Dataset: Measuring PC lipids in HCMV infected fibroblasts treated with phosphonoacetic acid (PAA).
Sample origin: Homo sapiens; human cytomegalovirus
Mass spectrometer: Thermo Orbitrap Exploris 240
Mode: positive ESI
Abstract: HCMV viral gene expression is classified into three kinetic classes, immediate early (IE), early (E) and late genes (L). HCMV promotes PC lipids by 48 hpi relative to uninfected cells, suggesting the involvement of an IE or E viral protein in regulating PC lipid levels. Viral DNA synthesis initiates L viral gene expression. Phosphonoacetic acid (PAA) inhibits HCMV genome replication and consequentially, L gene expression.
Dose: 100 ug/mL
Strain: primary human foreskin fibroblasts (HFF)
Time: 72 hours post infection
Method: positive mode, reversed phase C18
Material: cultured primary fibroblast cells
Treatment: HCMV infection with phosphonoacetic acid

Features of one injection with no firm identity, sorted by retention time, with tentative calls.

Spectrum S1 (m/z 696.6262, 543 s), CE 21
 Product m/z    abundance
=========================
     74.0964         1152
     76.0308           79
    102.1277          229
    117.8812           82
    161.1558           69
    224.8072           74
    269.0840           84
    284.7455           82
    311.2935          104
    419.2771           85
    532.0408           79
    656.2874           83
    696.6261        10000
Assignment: A weak lead: Cer 44:3;O2, C44H83NO3, [M+Na]+. Another ion of the same compound would help confirm this. The spectrum may be mixed.
Peaks: 74.0964 = C4H12N+ | 102.1277 = C6H16N+ | 311.2935 = C20H39O2+ | 696.6261 = C44H83NNaO3+ (precursor)

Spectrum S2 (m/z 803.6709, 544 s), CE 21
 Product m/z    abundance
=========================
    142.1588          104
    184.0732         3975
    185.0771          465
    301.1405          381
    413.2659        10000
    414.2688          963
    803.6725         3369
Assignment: Likely the lipid PC O-38:1 (C46H92NO7P, [M+H]+). The selected precursor is its M+1 isotope peak. The spectrum may be mixed.

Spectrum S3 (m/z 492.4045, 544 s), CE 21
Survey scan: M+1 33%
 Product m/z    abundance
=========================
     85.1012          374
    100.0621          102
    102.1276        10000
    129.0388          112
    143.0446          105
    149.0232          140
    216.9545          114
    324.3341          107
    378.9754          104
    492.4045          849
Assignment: Ion formula probably C30H54NO4+.

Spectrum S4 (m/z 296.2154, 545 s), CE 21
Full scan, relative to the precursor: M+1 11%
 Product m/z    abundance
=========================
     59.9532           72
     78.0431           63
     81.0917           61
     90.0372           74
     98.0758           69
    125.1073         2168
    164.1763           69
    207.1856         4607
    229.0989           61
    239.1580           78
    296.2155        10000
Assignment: Ion formula probably C16H30N3S+.
Peaks: 125.1073 = C7H13N2+ (C9H17NS lost) | 207.1856 = C13H23N2+ (C3H7NS lost) | 296.2155 = C16H30N3S+ (precursor)

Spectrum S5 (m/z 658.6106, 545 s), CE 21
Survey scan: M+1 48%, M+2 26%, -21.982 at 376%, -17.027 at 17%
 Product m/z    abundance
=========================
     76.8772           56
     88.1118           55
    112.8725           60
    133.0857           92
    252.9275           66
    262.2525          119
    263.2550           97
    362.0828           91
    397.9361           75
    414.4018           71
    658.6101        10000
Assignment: The ion is C41H81NNaO3+. Another ion of the same compound would help confirm this.

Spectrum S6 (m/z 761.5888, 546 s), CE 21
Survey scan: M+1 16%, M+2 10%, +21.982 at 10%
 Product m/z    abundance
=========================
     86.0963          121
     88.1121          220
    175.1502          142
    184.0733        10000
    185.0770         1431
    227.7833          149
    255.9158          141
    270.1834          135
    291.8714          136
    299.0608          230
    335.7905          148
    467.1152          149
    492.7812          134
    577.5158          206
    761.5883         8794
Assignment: Likely the lipid PC 34:1 (C42H82NO8P, [M+H]+). The selected precursor is its M+1 isotope peak.

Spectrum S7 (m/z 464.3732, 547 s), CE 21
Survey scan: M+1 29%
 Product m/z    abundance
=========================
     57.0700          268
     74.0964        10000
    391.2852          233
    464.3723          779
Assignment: Ion formula probably C28H50NO4+.
Peaks: 74.0964 = C4H12N+ | 464.3723 = C28H50NO4+ (precursor)

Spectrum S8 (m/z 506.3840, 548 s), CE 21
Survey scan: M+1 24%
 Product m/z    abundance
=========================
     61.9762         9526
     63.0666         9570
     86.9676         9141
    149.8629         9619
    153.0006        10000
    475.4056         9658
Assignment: Ion formula probably C30H52NO5+. This scan alone may not settle the call. Much of the strong signal is not assigned to this ion.

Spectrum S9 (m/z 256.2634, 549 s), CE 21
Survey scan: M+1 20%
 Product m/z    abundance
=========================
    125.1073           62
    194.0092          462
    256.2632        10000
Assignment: The ion is C16H34NO+. May be an in-source fragment.

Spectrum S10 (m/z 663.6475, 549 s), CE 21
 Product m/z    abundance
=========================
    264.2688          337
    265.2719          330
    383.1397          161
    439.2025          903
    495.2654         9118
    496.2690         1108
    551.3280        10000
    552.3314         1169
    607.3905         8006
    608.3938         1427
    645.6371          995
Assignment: The ion is C43H84NO3+. The selected precursor is its M+1 isotope peak. The spectrum may be mixed.

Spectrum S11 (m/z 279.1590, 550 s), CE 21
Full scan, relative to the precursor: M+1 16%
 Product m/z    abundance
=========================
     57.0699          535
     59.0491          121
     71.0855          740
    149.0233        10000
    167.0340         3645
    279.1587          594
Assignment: [M+H]+ of C16H22O4; best candidate, uncertain: MEHP, CCCCC(CC)COC(=O)c1ccccc1C(=O)O. Class: Benzene and substituted derivatives.
Peaks: 57.0699 = C4H9+ | 71.0855 = C5H11+ | 149.0233 = C8H5O3+ (C8H18O lost) | 167.0340 = C8H7O4+ (C8H16 lost) | 279.1587 = C16H23O4+ (precursor)
Ranked candidates for C16H22O4 [M+H]+: MEHP, CCCCC(CC)COC(=O)c1ccccc1C(=O)O 67% | Octyl hydrogen phthalate, CCCCCCCCOC(=O)c1ccccc1C(=O)O 4% | not listed 29%

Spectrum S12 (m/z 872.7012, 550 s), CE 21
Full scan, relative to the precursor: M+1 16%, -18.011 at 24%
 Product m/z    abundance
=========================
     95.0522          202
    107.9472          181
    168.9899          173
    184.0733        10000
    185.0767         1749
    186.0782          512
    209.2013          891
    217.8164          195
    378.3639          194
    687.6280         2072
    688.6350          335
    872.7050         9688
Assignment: A weak lead: PC 42:2, C50H96NO8P, [M+H]+. The selected precursor is its M+2 isotope peak.

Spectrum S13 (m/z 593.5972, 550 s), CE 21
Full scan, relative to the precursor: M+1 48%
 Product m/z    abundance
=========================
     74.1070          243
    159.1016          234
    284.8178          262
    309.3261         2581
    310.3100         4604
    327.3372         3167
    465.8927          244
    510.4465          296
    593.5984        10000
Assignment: [M+H]+ of C38H76N2O2; a weak lead is CCCCCCCCCCCCCCCCCC(=O)NCCNC(=O)CCCCCCCCCCCCCCCCC or something close to it. Class: Fatty Acyls.
Peaks: 309.3261 = C20H41N2+ | 310.3100 = C20H40NO+ | 327.3372 = C20H43N2O+ | 593.5984 = C38H77N2O2+ (precursor)
Ranked candidates for C38H76N2O2 [M+H]+: CCCCCCCCCCCCCCCCCC(=O)NCCNC(=O)CCCCCCCCCCCCCCCCC 55% | not listed 45%

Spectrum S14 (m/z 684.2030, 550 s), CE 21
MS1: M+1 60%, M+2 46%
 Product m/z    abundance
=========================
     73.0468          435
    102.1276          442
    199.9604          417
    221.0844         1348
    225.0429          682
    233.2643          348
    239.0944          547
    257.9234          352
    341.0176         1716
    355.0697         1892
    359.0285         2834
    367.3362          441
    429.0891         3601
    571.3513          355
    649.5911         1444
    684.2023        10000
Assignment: Likely siloxane background ion.

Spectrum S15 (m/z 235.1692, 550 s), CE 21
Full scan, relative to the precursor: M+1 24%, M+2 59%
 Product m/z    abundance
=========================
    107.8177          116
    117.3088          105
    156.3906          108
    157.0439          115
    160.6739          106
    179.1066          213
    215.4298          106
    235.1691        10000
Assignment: The ion is C15H23O2+. This scan alone may not settle the call.

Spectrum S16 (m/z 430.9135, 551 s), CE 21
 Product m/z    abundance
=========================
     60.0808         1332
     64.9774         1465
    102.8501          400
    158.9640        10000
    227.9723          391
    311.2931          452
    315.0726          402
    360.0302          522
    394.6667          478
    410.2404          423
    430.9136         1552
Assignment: Likely inorganic or metal-containing ion. The spectrum may be mixed.

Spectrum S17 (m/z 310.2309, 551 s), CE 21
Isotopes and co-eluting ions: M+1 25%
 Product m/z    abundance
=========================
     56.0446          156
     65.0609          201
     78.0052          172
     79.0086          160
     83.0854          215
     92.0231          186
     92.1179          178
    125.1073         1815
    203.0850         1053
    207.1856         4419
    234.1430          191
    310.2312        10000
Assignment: [M+H]+ of C17H31N3S; best candidate, uncertain: N,N'-dicyclohexylthiomorpholine-4-carboximidamide, C1CCC(N=C(NC2CCCCC2)N2CCSCC2)CC1. This scan alone may not settle the call.
Peaks: 83.0854 = C6H11+ | 125.1073 = C7H13N2+ (C10H19NS lost) | 207.1856 = C13H23N2+ (C4H9NS lost) | 310.2312 = C17H32N3S+ (precursor)
Ranked candidates for C17H31N3S [M+H]+: N,N'-dicyclohexylthiomorpholine-4-carboximidamide, C1CCC(N=C(NC2CCCCC2)N2CCSCC2)CC1 52% | not listed 48%

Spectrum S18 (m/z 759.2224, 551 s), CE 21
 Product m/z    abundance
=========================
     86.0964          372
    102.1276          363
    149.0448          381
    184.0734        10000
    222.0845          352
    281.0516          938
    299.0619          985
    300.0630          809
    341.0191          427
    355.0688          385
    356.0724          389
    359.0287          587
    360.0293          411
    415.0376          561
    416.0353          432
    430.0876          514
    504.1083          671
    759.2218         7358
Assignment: No formula scored well. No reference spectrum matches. The spectrum may be mixed.

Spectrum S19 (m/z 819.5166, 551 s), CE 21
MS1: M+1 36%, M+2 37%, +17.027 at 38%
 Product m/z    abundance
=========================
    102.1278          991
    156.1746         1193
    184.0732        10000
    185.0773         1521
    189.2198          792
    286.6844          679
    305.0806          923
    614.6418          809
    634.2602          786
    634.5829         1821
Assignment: No formula scored well. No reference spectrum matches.

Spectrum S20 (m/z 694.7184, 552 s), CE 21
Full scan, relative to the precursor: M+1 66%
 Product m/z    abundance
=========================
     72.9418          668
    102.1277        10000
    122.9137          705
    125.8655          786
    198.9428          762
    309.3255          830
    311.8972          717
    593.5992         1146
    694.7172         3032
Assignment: Tentative formulas, best first: C44H92N3O2+ (score 0.43, explains 55%). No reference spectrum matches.

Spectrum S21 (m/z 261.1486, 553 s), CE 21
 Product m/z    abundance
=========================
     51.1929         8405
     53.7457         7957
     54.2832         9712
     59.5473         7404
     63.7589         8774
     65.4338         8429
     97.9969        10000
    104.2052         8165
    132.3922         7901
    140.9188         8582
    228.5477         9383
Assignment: The ion is C16H21O3+. Another ion of the same compound would help confirm this. Much of the strong signal is not assigned to this ion.

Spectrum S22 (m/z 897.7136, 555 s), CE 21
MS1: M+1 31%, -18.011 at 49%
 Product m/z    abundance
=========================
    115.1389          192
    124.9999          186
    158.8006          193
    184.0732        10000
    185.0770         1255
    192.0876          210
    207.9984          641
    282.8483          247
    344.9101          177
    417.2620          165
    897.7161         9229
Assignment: A weak lead: PC 44:3, C52H98NO8P, [M+H]+. The selected precursor is its M+1 isotope peak.

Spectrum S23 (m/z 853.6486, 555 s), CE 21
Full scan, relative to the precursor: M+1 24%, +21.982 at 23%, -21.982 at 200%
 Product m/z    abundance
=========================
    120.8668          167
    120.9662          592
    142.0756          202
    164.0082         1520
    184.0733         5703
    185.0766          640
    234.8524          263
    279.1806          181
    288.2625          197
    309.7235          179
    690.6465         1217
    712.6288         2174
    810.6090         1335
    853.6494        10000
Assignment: Ion formula probably C47H92NNaO8P+. Class: Glycerophospholipids. The selected precursor is its M+1 isotope peak.

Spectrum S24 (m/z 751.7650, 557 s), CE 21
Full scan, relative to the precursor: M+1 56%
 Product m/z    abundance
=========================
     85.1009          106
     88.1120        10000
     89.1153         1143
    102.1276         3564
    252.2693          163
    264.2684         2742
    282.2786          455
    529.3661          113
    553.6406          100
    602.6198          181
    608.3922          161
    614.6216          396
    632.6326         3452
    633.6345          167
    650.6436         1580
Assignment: Tentative formulas, best first: C48H99N2O3+ (score 0.83, explains 61%). If right, neutral C48H98N2O3, [M+H]+. Under C48H99N2O3+: main product ions: 650.6436 C42H84NO3+, 282.2786 C18H36NO+, 264.2684 C18H34N+, 102.1276 C6H16N+, 88.1120 C5H14N+. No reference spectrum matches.

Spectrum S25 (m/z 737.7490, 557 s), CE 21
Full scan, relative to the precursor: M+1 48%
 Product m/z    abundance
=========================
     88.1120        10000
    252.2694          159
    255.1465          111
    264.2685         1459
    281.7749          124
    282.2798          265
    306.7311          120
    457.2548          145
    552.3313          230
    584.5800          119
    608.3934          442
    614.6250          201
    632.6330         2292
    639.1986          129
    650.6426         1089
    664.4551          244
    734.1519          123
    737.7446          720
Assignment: Tentative formulas, best first: C47H97N2O3+ (score 0.84, explains 45%). If right, neutral C47H96N2O3, [M+H]+. Under C47H97N2O3+: fragments: 650.6426 C42H84NO3+, 264.2685 C18H34N+, 88.1120 C5H14N+. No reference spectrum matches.
